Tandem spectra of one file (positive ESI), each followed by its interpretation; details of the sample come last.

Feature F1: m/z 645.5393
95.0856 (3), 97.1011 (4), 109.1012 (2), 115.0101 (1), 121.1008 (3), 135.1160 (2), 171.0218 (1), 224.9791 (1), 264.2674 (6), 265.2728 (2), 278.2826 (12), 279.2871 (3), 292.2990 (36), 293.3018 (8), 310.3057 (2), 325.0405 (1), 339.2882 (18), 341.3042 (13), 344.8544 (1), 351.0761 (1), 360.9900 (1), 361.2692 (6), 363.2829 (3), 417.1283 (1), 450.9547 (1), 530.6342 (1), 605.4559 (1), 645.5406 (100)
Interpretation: Ion formula probably C39H74NaO5+. This ion alone may not settle the call. It comes off at 3820 s.

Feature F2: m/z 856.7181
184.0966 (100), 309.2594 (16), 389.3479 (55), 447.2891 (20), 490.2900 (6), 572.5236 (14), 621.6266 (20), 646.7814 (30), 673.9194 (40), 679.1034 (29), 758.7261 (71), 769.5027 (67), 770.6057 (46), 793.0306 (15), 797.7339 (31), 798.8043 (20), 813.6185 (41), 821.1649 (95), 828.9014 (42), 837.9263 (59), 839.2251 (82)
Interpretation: Ion formula probably C50H98NO9+. This ion alone may not settle the call. It comes off at 3874 s.

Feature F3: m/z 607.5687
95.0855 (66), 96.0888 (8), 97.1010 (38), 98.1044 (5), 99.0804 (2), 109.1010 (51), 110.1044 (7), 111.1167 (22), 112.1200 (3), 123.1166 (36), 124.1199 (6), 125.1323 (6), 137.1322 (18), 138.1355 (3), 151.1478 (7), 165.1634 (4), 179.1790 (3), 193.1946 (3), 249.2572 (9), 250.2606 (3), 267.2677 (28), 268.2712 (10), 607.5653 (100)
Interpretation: Low-mass fragments fit 165.1634 C12H21+, 151.1478 C11H19+, 137.1322 C10H17+, 125.1323 C9H17+, 123.1166 C9H15+, 111.1167 C8H15+, 109.1010 C8H13+, 97.1010 C7H13+, 95.0855 C7H11+. Formula: undetermined. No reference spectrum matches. It comes off at 3916 s.

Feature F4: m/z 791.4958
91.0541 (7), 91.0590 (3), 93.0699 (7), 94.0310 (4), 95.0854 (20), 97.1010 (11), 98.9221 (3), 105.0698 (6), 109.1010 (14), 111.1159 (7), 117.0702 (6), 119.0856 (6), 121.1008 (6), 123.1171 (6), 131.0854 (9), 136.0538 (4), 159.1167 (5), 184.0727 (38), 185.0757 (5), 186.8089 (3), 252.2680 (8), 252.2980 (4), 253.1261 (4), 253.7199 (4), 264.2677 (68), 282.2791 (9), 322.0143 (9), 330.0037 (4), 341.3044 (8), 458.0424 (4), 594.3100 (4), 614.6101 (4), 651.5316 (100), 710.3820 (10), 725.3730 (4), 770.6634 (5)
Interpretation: Low-mass fragments fit 131.0854 C10H11+, 123.1171 C9H15+, 121.1008 C9H13+, 119.0856 C9H11+, 117.0702 C9H9+, 111.1159 C8H15+, 109.1010 C8H13+, 105.0698 C8H9+, 97.1010 C7H13+, 95.0854 C7H11+, 93.0699 C7H9+, 91.0541 C7H7+. Formula: undetermined. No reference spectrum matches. It comes off at 3924 s.

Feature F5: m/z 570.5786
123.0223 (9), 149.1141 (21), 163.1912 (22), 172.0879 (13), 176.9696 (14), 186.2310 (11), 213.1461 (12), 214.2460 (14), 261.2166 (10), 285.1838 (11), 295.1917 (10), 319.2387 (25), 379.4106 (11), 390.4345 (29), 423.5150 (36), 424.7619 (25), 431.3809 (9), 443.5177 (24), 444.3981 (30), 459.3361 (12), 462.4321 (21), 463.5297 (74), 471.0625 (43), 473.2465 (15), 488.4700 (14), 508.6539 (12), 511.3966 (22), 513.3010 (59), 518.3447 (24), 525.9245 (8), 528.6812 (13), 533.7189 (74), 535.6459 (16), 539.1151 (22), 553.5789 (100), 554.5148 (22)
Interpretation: Ion formula probably C36H76NO3+. Some main peaks are unassigned, so the spectrum may be mixed. It comes off at 3957 s.

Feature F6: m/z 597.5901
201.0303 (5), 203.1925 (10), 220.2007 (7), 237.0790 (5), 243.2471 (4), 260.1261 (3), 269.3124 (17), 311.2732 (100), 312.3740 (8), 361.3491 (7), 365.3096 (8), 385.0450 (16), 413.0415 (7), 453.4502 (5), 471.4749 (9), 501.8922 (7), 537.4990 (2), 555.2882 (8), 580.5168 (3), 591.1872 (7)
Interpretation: Ion formula probably C37H77N2O3+. This scan alone may not settle the call. Confidence 0.78. It comes off at 4017 s.
Peaks:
- m/z 471.4749 C30H63O3+
- m/z 311.2732 C23H35+

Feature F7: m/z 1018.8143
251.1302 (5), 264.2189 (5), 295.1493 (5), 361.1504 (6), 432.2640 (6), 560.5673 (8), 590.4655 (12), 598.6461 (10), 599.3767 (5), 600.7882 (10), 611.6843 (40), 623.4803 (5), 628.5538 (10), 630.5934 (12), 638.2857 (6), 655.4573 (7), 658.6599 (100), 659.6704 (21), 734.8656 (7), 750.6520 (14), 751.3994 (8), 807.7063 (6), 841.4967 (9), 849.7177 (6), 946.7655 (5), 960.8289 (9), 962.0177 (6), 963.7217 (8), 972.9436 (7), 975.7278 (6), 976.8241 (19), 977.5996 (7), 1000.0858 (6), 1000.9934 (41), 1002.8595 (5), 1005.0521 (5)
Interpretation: Ion formula probably C61H113NO8P+. Confidence 0.56. It comes off at 4021 s.
Peaks:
- m/z 976.8241 C60H113O7P+•
- m/z 750.6520 C46H89NO4P+
- m/z 659.6704 C45H87O2+
- m/z 623.4803 C37H68O5P+
- m/z 432.2640 C25H39NO3P+

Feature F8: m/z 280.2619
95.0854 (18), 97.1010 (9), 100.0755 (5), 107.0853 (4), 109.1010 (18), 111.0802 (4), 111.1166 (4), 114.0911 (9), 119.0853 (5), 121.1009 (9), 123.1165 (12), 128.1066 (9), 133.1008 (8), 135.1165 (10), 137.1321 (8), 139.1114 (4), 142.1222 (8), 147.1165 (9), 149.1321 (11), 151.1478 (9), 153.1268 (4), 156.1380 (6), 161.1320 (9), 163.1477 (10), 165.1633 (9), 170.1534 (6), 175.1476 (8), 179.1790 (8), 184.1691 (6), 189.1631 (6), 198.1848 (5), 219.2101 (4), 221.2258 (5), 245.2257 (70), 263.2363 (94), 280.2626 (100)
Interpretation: Likely the lipid FA 18:2 amide (C18H33NO, [M+H]+). Confidence 0.79. It comes off at 4127 s.
Peaks:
- m/z 280.2626 C18H34NO+ (precursor)
- m/z 263.2363 C18H31O+
- m/z 245.2257 C18H29+
- m/z 221.2258 C16H29+
- m/z 198.1848 C12H24NO+
- m/z 184.1691 C11H22NO+
- m/z 179.1790 C13H23+
- m/z 170.1534 C10H20NO+
- m/z 165.1633 C12H21+
- m/z 163.1477 C12H19+
- m/z 156.1380 C9H18NO+
- m/z 151.1478 C11H19+
- m/z 149.1321 C11H17+
- m/z 147.1165 C11H15+
- m/z 142.1222 C8H16NO+
- m/z 139.1114 C9H15O+
- m/z 137.1321 C10H17+
- m/z 135.1165 C10H15+
- m/z 133.1008 C10H13+
- m/z 128.1066 C7H14NO+
- m/z 123.1165 C9H15+
- m/z 121.1009 C9H13+
- m/z 119.0853 C9H11+
- m/z 114.0911 C6H12NO+
- m/z 111.1166 C8H15+
- m/z 111.0802 C7H11O+
- m/z 109.1010 C8H13+
- m/z 107.0853 C8H11+
- m/z 100.0755 C5H10NO+
- m/z 97.1010 C7H13+
- m/z 95.0854 C7H11+

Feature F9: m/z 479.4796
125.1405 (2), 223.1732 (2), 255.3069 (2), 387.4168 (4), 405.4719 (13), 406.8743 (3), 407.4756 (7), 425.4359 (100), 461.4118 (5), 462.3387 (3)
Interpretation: Ion formula probably C32H63O2+. Confidence 0.53. It comes off at 4188 s.
Peaks:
- m/z 425.4359 C28H57O2+

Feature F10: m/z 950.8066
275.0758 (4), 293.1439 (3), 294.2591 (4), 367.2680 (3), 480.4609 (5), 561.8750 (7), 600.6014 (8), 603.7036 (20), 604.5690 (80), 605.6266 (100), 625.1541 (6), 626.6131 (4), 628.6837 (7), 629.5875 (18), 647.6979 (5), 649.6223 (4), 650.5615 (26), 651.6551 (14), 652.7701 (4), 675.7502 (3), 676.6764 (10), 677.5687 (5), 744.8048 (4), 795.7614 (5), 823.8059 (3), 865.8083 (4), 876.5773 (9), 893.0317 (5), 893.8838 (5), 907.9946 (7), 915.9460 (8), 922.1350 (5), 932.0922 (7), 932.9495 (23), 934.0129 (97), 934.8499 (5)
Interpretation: Ion formula probably C61H106NO6+. The selected precursor is its M+2 isotope peak. It comes off at 4225 s.

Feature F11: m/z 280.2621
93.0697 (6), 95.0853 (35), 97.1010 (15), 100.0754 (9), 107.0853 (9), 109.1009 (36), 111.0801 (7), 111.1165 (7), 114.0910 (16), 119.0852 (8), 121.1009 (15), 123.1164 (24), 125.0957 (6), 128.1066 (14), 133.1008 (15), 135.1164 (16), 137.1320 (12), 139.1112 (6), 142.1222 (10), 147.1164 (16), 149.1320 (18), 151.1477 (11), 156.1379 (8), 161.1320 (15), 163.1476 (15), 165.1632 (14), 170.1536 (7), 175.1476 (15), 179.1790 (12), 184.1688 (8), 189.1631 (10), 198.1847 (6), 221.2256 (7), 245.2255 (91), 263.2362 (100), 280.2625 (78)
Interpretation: Likely formula C18H33NO ([M+H]+, ion C18H34NO+). Confidence 0.87. It comes off at 4271 s.
Peaks:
- m/z 280.2625 C18H34NO+ (precursor)
- m/z 263.2362 C18H31O+
- m/z 245.2255 C18H29+
- m/z 221.2256 C16H29+
- m/z 198.1847 C12H24NO+
- m/z 184.1688 C11H22NO+
- m/z 179.1790 C13H23+
- m/z 170.1536 C10H20NO+
- m/z 165.1632 C12H21+
- m/z 163.1476 C12H19+
- m/z 156.1379 C9H18NO+
- m/z 151.1477 C11H19+
- m/z 149.1320 C11H17+
- m/z 147.1164 C11H15+
- m/z 142.1222 C8H16NO+
- m/z 139.1112 C9H15O+
- m/z 137.1320 C10H17+
- m/z 135.1164 C10H15+
- m/z 133.1008 C10H13+
- m/z 128.1066 C7H14NO+
- m/z 125.0957 C8H13O+
- m/z 123.1164 C9H15+
- m/z 121.1009 C9H13+
- m/z 119.0852 C9H11+
- m/z 114.0910 C6H12NO+
- m/z 111.1165 C8H15+
- m/z 111.0801 C7H11O+
- m/z 109.1009 C8H13+
- m/z 107.0853 C8H11+
- m/z 100.0754 C5H10NO+
- m/z 97.1010 C7H13+
- m/z 95.0853 C7H11+
- m/z 93.0697 C7H9+

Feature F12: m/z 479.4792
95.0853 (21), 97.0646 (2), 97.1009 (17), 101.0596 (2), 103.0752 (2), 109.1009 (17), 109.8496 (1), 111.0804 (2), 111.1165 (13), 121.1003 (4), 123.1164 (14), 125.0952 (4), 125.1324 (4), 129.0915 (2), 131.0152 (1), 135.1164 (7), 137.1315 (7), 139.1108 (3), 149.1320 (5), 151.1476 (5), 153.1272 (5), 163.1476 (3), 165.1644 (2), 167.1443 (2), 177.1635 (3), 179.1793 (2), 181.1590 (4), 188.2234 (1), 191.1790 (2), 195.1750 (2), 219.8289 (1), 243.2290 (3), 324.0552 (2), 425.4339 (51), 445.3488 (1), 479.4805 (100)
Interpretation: Ion formula probably C32H63O2+. Confidence 0.58. It comes off at 4357 s.
Peaks:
- m/z 479.4805 C32H63O2+ (precursor)
- m/z 425.4339 C28H57O2+
- m/z 191.1790 C14H23+
- m/z 181.1590 C12H21O+
- m/z 177.1635 C13H21+
- m/z 163.1476 C12H19+
- m/z 153.1272 C10H17O+
- m/z 151.1476 C11H19+
- m/z 149.1320 C11H17+
- m/z 139.1108 C9H15O+
- m/z 137.1315 C10H17+
- m/z 135.1164 C10H15+
- m/z 125.1324 C9H17+
- m/z 125.0952 C8H13O+
- m/z 123.1164 C9H15+
- m/z 121.1003 C9H13+
- m/z 111.1165 C8H15+
- m/z 111.0804 C7H11O+
- m/z 109.1009 C8H13+
- m/z 103.0752 C5H11O2+
- m/z 97.1009 C7H13+
- m/z 97.0646 C6H9O+
- m/z 95.0853 C7H11+

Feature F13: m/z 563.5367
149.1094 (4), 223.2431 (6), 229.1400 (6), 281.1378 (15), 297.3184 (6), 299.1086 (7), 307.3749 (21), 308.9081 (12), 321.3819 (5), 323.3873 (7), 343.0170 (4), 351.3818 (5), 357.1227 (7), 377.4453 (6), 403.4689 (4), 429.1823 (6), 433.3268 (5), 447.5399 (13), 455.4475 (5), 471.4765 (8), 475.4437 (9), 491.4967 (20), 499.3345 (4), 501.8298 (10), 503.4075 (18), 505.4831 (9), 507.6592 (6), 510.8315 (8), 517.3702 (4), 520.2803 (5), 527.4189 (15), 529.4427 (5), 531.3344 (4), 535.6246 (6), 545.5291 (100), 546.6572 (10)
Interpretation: Ion formula probably C37H71O3+. It comes off at 4372 s.

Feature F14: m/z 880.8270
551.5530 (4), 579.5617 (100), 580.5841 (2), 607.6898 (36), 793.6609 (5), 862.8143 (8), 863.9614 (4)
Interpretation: Ion formula probably C55H110NO6+. It comes off at 4390 s.

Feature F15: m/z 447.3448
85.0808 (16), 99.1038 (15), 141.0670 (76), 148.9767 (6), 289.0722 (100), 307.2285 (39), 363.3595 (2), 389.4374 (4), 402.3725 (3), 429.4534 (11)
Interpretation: Ion formula probably C28H47O4+. Some main peaks are unassigned, so the spectrum may be mixed. It comes off at 4821 s.

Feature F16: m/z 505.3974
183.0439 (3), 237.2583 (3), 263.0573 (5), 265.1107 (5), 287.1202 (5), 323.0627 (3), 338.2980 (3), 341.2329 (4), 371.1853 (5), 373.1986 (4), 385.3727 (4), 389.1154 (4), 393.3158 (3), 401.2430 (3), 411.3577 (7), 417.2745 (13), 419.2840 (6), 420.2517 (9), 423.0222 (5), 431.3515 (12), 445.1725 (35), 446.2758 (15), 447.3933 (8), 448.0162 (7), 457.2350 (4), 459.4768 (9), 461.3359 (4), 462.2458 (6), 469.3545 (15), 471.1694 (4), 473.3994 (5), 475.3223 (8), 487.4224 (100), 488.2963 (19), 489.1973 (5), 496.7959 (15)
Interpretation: Ion formula probably C30H53N2O4+. This scan alone may not settle the call. Some main peaks are unassigned, so the spectrum may be mixed. It comes off at 4939 s.

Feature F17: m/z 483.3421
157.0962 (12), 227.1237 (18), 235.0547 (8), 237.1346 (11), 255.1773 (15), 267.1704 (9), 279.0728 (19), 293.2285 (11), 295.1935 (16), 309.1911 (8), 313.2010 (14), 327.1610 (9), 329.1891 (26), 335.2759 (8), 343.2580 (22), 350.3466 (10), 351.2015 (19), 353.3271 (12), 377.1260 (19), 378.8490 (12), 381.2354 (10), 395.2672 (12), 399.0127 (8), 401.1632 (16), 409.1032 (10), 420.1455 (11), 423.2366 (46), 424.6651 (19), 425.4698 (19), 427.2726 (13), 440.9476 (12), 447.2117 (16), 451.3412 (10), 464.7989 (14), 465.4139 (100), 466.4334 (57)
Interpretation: Ion formula probably C29H48NaO4+. This ion alone may not settle the call. It comes off at 4953 s.

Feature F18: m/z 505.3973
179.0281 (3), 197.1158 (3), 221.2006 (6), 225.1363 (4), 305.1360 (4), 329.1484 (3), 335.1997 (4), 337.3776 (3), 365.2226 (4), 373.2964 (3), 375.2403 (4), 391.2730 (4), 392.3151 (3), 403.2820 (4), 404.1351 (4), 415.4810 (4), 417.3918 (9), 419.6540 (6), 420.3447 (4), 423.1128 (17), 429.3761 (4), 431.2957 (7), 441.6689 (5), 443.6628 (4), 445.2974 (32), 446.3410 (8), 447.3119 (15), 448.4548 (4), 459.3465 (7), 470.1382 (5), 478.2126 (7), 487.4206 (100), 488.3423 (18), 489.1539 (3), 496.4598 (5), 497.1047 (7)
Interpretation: Ion formula probably C30H53N2O4+. This scan alone may not settle the call. Some main peaks are unassigned, so the spectrum may be mixed. It comes off at 5139 s.

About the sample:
Organism: Mus musculus
MS platform: LTQ Orbitrap Velos
This injection: material: brain cortex; strain: C57BL/6J; treatment: wild-type West Nile virus; extract: MPLEx chloroform/methanol, lipid phase; time: 6 days; method: LC-MS/MS lipidomics, positive mode, C18 150 mm
Title: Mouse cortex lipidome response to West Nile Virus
